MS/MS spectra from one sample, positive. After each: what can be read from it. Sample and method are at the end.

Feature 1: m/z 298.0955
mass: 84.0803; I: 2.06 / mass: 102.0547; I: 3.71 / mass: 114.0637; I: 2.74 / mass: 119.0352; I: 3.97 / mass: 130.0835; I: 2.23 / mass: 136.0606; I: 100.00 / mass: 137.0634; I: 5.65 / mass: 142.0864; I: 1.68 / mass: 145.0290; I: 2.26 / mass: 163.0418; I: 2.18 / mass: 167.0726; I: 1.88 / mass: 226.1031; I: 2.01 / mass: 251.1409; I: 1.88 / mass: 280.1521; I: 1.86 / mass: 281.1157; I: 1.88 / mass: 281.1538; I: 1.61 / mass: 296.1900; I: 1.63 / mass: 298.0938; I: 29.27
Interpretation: [M+H]+ of C11H15N5O3S; a weak lead is 5'-methylthioadenosine, CSCC1OC(n2cnc3c(N)ncnc32)C(O)C1O or something close to it. RT = 83 s.
Fragment ions: 136.0606 C5H6N5+ | 298.0938 C11H16N5O3S+ (precursor)
Possible structures for C11H15N5O3S [M+H]+ (probability): 37% 5'-methylthioadenosine, CSCC1OC(n2cnc3c(N)ncnc32)C(O)C1O | 63% none of these

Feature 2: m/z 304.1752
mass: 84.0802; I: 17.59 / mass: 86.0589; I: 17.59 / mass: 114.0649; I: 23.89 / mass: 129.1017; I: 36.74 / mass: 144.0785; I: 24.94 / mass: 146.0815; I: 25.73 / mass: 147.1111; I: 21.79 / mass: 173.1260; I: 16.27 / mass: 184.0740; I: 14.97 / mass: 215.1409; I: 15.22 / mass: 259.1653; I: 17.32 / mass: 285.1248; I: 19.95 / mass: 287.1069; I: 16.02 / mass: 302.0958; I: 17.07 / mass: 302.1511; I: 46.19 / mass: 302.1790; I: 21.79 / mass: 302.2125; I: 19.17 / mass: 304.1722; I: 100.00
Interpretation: Small ions: 129.1017 C6H13N2O+, 114.0649 C4H8N3O+, 86.0589 C4H8NO+, 84.0802 C5H10N+. Possible markers: 84.0802 (lysine or pipecolate immonium). RT = 83 s

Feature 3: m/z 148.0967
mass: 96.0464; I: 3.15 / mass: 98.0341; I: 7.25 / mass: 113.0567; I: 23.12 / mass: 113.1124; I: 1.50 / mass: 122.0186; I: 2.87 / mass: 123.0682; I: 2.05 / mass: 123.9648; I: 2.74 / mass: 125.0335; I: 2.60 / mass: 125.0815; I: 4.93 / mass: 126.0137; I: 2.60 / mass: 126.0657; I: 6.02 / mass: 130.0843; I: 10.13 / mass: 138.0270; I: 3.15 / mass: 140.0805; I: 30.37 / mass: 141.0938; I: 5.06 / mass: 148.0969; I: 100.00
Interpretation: Not annotated. RT = 83 s

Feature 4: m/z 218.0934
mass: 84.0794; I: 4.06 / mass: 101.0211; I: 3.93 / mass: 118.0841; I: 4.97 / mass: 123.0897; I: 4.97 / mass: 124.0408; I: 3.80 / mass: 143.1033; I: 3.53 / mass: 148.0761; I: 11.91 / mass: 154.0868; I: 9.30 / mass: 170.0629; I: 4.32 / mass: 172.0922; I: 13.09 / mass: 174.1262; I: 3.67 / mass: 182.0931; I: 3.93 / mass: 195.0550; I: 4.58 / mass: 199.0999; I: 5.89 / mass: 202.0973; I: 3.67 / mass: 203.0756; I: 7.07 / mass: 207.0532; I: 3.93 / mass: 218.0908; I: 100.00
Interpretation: Not annotated. RT = 87 s

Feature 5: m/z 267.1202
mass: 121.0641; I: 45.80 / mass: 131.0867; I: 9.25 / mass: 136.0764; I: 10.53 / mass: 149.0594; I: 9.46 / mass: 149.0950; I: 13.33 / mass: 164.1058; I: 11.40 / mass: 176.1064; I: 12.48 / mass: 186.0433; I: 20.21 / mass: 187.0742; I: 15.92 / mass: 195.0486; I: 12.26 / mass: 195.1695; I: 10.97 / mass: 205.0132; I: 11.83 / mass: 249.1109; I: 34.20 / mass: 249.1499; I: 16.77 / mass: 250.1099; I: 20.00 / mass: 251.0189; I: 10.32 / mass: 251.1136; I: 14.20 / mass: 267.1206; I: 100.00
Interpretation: No confident match or formula. RT = 129 s

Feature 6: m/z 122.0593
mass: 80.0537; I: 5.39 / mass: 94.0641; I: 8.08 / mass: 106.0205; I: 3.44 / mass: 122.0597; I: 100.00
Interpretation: Likely formula C7H7NO ([M+H]+, ion C7H8NO+). RT = 116 s

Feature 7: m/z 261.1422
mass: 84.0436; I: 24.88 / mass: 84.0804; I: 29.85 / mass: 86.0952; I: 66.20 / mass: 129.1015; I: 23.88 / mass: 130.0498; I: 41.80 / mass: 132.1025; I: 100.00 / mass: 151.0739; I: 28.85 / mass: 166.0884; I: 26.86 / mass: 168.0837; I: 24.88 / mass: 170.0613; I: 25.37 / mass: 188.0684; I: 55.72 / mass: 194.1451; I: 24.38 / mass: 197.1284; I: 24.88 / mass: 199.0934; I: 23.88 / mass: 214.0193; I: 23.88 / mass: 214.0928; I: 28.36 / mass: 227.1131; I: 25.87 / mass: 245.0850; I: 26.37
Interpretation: Small ions: 84.0804 C5H10N+, 84.0436 C4H6NO+. Possible markers: 84.0804 (lysine or pipecolate immonium), 84.0436 (glutamate or glutamine fragment). RT = 80 s

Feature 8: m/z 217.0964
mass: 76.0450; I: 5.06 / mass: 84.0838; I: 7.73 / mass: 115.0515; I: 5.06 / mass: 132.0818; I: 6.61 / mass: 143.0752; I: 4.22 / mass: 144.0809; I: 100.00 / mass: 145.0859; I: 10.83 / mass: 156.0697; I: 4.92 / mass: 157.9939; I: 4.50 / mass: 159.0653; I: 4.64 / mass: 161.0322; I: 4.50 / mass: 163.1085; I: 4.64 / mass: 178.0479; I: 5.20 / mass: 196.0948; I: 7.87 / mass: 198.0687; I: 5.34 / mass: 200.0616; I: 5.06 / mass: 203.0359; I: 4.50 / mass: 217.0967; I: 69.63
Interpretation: Likely formula C12H12N2O2 ([M+H]+, ion C12H13N2O2+). RT = 94 s.
Fragment ions: 144.0809 C10H10N+ loss of C2H3NO2 | 217.0967 C12H13N2O2+ (precursor)

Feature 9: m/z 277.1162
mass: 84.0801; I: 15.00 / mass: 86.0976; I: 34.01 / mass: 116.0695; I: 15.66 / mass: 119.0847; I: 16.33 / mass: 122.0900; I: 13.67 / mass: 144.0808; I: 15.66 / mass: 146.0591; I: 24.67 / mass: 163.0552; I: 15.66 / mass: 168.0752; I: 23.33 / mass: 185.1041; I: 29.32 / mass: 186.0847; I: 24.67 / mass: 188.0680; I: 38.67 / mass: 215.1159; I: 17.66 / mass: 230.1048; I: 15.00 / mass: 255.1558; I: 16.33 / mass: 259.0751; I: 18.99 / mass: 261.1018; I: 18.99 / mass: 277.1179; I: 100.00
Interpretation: Tentative composition C14H17N2O4+. A better scan would help confirm this. RT = 89 s

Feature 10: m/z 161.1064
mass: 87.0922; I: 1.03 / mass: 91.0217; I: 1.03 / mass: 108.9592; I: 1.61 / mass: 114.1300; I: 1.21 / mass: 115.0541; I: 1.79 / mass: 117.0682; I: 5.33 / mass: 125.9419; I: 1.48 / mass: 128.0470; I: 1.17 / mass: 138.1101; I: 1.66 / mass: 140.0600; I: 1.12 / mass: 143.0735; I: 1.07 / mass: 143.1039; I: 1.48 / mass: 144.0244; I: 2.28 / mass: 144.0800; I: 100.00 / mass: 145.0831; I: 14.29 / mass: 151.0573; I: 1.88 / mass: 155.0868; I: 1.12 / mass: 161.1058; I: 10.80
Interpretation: [M+H]+ of C10H12N2; best candidate, uncertain: Tryptamine, NCCc1c[nH]c2ccccc12. A better scan would help confirm this. RT = 84 s.
Fragment ions: 144.0800 C10H10N+ loss of NH3 | 161.1058 C10H13N2+ (precursor)
Possible structures for C10H12N2 [M+H]+ (probability): 64% Tryptamine, NCCc1c[nH]c2ccccc12 | 36% none of these

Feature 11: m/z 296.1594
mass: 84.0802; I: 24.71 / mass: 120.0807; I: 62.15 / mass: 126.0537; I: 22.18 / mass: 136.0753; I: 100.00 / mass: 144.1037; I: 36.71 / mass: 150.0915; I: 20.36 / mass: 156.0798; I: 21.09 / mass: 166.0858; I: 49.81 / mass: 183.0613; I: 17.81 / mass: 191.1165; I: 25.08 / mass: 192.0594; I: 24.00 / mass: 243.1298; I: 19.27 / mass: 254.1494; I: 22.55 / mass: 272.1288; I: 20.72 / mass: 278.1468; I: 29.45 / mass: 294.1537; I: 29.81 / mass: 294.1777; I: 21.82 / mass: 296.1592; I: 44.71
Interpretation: Likely formula C14H21N3O4 ([M+H]+, ion C14H22N3O4+). RT = 90 s

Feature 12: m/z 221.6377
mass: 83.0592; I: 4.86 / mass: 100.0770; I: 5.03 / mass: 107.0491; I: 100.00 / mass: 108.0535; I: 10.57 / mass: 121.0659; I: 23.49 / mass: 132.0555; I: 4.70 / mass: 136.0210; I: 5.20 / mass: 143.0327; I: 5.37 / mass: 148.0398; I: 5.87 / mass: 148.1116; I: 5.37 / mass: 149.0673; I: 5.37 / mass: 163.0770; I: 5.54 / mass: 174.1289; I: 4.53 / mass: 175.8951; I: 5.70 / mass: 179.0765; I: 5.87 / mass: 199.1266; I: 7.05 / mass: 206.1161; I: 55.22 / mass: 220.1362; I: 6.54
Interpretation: Not annotated. RT = 132 s

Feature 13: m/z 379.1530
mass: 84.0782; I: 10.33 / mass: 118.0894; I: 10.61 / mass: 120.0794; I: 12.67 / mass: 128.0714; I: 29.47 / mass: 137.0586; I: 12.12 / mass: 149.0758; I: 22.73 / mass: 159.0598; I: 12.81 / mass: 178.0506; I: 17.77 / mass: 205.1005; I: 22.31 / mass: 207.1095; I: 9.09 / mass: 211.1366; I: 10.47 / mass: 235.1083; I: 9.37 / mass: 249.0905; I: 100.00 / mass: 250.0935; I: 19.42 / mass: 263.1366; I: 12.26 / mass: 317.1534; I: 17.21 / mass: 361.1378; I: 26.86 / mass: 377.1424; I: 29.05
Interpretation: Unknown. RT = 121 s

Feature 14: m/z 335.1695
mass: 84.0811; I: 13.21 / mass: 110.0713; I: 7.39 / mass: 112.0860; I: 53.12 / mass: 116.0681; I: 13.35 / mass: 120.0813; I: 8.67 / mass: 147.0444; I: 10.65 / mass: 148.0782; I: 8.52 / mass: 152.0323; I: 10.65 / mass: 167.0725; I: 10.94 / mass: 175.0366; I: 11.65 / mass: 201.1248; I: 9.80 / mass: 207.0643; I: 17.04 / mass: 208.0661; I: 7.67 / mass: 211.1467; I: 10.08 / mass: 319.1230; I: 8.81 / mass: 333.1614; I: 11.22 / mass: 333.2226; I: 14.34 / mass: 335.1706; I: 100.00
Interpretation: Small ions: 112.0860 C5H10N3+, 84.0811 C5H10N+. Possible markers: 84.0811 (lysine or pipecolate immonium). RT = 133 s

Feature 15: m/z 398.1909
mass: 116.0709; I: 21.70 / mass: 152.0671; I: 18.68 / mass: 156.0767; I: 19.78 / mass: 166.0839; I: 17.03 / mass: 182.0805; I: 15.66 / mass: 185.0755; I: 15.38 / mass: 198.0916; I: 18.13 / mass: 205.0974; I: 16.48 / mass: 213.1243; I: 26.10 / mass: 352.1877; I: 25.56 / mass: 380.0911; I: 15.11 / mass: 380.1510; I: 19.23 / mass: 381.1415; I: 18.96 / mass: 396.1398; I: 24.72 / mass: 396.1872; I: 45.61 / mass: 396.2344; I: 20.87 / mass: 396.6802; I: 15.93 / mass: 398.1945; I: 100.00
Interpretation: Small ions: 116.0709 C5H10NO2+. RT = 108 s

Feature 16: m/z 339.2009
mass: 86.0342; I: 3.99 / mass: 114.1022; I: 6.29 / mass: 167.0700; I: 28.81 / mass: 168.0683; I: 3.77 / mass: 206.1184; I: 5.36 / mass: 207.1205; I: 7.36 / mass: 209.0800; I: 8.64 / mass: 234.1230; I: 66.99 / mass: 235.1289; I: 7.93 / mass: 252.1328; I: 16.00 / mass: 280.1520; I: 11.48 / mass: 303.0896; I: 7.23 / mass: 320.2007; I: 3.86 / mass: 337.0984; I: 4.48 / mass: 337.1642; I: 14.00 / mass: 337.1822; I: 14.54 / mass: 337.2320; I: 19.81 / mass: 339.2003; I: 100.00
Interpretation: Small ions: 114.1022 C5H12N3+. RT = 99 s

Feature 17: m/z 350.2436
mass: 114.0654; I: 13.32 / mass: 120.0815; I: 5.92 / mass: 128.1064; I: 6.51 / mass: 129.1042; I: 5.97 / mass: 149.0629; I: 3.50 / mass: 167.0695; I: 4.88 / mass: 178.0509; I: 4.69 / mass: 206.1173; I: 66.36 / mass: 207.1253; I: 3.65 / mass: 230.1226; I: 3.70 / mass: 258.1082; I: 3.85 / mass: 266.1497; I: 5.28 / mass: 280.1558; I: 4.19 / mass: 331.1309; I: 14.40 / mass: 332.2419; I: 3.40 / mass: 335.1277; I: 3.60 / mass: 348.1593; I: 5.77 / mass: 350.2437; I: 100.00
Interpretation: Small ions: 128.1064 C7H14NO+, 114.0654 C4H8N3O+. Tentative formulas, best first: C19H32N3O3+ 0.08. RT = 103 s

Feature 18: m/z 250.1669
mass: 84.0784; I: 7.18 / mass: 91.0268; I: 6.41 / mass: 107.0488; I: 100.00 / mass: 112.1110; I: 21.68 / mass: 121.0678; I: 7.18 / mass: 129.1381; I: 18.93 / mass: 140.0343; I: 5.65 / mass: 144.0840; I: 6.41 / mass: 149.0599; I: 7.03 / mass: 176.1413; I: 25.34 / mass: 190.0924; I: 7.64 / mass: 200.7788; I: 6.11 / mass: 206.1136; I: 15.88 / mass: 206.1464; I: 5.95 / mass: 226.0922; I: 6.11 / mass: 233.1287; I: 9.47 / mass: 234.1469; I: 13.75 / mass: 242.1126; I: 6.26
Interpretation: Small ions: 129.1381 C7H17N2+, 112.1110 C7H14N+. RT = 112 s

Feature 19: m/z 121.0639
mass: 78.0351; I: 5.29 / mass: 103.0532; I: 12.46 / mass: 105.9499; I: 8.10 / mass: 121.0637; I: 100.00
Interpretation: The ion is C8H9O+. A better scan would help confirm this. RT = 132 s

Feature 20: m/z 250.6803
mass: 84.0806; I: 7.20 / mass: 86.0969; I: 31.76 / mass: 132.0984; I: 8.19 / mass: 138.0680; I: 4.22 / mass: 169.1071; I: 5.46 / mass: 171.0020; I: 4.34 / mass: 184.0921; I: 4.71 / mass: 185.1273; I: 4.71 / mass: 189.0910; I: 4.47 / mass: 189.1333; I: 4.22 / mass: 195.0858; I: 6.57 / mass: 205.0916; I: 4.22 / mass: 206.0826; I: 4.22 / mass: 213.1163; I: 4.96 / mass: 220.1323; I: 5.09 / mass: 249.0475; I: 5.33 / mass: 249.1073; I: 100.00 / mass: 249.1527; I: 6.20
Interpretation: No annotation. RT = 123 s

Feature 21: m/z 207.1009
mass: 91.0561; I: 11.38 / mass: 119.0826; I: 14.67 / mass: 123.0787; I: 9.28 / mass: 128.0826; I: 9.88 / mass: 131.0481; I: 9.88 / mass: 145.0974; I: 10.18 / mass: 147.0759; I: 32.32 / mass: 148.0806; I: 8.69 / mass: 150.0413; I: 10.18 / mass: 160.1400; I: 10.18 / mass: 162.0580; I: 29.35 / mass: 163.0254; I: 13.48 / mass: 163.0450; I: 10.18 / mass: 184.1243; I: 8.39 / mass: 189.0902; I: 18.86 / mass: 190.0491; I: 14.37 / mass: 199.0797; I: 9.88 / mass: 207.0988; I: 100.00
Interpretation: Precursor loses H2O to 189.0902. RT = 91 s

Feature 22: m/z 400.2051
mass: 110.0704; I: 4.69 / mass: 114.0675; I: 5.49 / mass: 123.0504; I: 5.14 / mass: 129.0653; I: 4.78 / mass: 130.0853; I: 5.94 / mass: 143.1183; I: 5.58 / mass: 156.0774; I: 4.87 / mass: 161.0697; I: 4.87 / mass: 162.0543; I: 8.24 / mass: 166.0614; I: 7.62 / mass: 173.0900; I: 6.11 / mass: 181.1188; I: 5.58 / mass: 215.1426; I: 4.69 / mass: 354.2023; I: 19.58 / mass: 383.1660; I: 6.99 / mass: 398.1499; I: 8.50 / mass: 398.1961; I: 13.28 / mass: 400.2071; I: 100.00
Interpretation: Small ions: 129.0653 C5H9N2O2+, 110.0704 C5H8N3+. Possible markers: 110.0704 (histidine immonium). RT = 99 s

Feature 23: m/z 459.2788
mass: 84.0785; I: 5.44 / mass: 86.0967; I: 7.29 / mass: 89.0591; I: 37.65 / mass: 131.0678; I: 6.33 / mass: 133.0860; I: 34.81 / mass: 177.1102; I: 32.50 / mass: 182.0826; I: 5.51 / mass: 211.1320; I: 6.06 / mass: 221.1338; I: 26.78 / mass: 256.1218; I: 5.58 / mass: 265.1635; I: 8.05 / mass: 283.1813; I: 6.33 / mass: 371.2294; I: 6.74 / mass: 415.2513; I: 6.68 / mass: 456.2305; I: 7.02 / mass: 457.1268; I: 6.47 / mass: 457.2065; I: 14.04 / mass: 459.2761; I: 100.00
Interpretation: Small ions: 133.0860 C6H13O3+, 89.0591 C4H9O2+, 86.0967 C5H12N+. Possible markers: 133.0860 (polyethylene glycol unit), 89.0591 (polyethylene glycol unit), 86.0967 (leucine or isoleucine immonium). RT = 133 s

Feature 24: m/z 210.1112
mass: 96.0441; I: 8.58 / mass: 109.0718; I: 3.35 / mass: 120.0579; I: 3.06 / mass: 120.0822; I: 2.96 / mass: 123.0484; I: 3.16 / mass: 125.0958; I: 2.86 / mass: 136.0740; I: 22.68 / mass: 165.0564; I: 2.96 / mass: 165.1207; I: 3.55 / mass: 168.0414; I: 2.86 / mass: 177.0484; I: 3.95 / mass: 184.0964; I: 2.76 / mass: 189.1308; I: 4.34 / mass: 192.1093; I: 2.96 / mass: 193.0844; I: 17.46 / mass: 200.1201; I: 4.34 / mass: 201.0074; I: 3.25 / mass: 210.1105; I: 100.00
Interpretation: Tentative composition C11H16NO3+. RT = 88 s

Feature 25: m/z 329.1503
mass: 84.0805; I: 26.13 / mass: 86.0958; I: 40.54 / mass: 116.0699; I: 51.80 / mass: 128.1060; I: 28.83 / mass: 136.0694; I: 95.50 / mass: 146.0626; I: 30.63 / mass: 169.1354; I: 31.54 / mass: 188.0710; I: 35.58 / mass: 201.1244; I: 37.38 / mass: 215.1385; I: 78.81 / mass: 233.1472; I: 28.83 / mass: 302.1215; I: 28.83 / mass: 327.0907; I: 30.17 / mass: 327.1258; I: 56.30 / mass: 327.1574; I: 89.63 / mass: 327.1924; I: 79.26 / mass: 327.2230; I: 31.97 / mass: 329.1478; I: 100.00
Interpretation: Small ions: 116.0699 C5H10NO2+, 86.0958 C5H12N+, 84.0805 C5H10N+. Possible markers: 86.0958 (leucine or isoleucine immonium), 84.0805 (lysine or pipecolate immonium). RT = 115 s

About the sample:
Organism: Mus musculus
Acquired on: maXis
Material: feces
Treatment: saline, Streptococcus
Title: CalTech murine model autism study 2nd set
